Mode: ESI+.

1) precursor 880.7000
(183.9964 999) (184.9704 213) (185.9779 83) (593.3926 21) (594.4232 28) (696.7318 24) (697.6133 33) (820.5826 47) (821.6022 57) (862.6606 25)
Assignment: Tentative composition C52H97NO7P+. The selected precursor is its M+2 isotope peak. Elutes at 1432 s.

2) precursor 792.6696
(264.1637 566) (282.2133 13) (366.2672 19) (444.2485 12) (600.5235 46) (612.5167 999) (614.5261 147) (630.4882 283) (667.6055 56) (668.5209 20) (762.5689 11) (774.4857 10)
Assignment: Likely the lipid HexCer 42:2;O2 (C48H91NO8, [M+H-H2O]+). A better scan would help confirm this. Elutes at 1408 s.
Fragment ions: 612.5167 C36H70NO6+ (C12H20O lost); 614.5261 C40H70O4+•

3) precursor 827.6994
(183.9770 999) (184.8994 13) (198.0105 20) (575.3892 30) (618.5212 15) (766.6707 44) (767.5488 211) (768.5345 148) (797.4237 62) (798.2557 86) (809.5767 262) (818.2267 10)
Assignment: Tentative composition C48H96N2O6P+. A better scan would help confirm this. Some main peaks are unassigned, so the spectrum may be mixed. Elutes at 1428 s.

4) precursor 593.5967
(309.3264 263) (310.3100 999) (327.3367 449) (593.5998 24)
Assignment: Likely CCCCCCCCCCCCCCCCCC(=O)NCCNC(=O)CCCCCCCCCCCCCCCCC or a close isomer (C38H76N2O2, [M+H]+). Class: Fatty Acyls. Elutes at 1435 s.
Structure candidates for C38H76N2O2 [M+H]+, most likely first: 75% CCCCCCCCCCCCCCCCCC(=O)NCCNC(=O)CCCCCCCCCCCCCCCCC; 25% something else
Fragment ions: 309.3264 C20H41N2+; 310.3100 C20H40NO+; 327.3367 C20H43N2O+; 593.5998 precursor

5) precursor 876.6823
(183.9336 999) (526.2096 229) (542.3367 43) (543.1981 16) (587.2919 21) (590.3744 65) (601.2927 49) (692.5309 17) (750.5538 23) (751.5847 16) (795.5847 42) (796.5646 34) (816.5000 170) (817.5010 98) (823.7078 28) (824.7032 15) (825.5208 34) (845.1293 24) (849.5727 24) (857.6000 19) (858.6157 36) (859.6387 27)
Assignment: Tentative composition C52H95NO7P+. A better scan would help confirm this. Some main peaks are unassigned, so the spectrum may be mixed. Elutes at 1421 s.

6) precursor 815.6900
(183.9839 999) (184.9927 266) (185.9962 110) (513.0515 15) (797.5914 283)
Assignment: Tentative composition C47H94N2O6P+. The selected precursor is its M+2 isotope peak. Elutes at 1395 s.

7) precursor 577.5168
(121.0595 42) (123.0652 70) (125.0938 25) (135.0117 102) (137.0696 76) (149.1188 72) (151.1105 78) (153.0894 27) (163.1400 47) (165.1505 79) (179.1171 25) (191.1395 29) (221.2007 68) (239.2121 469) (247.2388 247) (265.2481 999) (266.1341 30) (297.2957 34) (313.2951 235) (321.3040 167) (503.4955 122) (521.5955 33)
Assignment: Composition C37H69O4+; not identified further. A better scan would help confirm this. Some main peaks are unassigned, so the spectrum may be mixed. Elutes at 1391 s.

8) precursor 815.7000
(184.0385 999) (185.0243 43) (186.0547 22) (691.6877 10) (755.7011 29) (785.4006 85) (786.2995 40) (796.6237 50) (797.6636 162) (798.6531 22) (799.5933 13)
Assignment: Tentative composition C47H96N2O6P+. A better scan would help confirm this. Elutes at 1423 s.

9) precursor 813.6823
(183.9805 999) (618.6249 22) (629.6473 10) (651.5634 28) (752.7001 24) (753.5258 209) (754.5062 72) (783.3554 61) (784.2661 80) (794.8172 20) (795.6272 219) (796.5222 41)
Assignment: Tentative composition C47H94N2O6P+. A better scan would help confirm this. Elutes at 1422 s.

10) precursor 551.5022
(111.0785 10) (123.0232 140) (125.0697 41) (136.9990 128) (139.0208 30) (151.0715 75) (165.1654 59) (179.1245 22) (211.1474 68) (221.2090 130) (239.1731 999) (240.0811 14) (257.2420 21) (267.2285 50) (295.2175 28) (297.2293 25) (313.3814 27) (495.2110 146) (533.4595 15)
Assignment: Composition C35H67O4+; not identified further. A better scan would help confirm this. Some main peaks are unassigned, so the spectrum may be mixed. Elutes at 1387 s.

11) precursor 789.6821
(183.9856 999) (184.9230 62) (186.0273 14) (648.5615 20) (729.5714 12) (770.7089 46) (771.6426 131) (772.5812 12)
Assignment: Tentative composition C45H94N2O6P+. A better scan would help confirm this. Some main peaks are unassigned, so the spectrum may be mixed. Elutes at 1425 s.

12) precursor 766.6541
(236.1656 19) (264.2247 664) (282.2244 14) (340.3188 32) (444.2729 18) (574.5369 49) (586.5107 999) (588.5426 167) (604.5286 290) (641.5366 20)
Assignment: Tentative composition C46H88NO7+. A better scan would help confirm this. Some main peaks are unassigned, so the spectrum may be mixed. Elutes at 1409 s.

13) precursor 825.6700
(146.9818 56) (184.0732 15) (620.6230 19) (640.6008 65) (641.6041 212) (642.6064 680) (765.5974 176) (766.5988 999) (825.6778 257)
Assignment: Tentative composition C46H93N2NaO6P+. The selected precursor is its M+2 isotope peak. Elutes at 1424 s.

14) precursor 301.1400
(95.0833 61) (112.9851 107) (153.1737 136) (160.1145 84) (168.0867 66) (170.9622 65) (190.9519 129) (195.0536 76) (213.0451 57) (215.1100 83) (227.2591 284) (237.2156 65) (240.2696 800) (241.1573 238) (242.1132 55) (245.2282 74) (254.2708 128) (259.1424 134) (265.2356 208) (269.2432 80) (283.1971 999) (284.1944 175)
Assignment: Composition C16H22NaO4+; not identified further. Another ion of the same compound would help confirm this. Elutes at 1417 s.

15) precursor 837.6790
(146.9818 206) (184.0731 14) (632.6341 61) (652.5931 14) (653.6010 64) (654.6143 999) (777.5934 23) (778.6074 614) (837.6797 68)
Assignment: Likely the lipid SM 42:1;O2 (C47H95N2O6P, [M+Na]+). Elutes at 1414 s.
Fragment ions: 146.9818 C2H5NaO4P+; 632.6341 C42H82NO2+; 654.6143 C42H81NNaO2+ (C5H14NO4P lost); 778.6074 C44H86NNaO6P+ (C3H9N lost); 837.6797 precursor

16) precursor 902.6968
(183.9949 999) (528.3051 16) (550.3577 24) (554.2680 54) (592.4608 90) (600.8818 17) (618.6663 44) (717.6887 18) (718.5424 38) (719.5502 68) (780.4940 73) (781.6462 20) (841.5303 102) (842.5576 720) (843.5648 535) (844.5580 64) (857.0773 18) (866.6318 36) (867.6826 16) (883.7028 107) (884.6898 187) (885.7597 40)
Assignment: Tentative composition C54H97NO7P+. A better scan would help confirm this. Elutes at 1415 s.

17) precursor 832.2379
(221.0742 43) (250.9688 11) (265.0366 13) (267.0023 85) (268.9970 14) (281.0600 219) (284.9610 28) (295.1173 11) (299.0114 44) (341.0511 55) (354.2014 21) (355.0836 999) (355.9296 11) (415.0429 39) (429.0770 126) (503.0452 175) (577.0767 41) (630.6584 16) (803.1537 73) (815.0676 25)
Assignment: Reads as siloxane background ion. A better scan would help confirm this. Elutes at 1403 s.

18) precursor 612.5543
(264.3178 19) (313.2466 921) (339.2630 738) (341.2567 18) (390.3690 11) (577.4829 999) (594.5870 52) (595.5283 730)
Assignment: Composition C37H74NO5+; not identified further. A better scan would help confirm this. Some main peaks are unassigned, so the spectrum may be mixed. Elutes at 1393 s.

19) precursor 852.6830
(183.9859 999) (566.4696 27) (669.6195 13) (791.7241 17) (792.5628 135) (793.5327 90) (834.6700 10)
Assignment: Composition C50H95NO7P+; not identified further. A better scan would help confirm this. Elutes at 1434 s.

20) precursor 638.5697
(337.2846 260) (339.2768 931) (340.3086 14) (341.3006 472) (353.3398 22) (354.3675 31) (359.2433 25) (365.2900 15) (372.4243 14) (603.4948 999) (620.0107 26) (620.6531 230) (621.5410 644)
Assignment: Tentative composition C39H76NO5+. A better scan would help confirm this. Some main peaks are unassigned, so the spectrum may be mixed. Elutes at 1406 s.

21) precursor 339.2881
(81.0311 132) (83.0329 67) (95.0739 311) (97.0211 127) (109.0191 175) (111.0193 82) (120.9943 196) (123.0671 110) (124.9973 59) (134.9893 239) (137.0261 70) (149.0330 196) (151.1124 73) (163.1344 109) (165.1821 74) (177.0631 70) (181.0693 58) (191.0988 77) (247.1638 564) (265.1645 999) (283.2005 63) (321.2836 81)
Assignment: Composition C21H39O3+; not identified further. A better scan would help confirm this. Some main peaks are unassigned, so the spectrum may be mixed. Elutes at 1399 s.

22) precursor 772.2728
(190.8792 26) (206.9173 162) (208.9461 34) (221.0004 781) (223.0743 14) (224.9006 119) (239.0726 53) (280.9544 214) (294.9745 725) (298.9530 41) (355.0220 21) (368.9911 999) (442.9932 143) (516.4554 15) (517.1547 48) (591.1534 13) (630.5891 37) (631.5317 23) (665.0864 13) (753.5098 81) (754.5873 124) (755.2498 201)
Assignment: Reads as siloxane background ion. A better scan would help confirm this. Elutes at 1428 s.

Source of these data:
MS platform: LTQ Velos ETD
Run type: pooled QC
Method: LC-MS/MS lipidomics, positive mode
Dataset: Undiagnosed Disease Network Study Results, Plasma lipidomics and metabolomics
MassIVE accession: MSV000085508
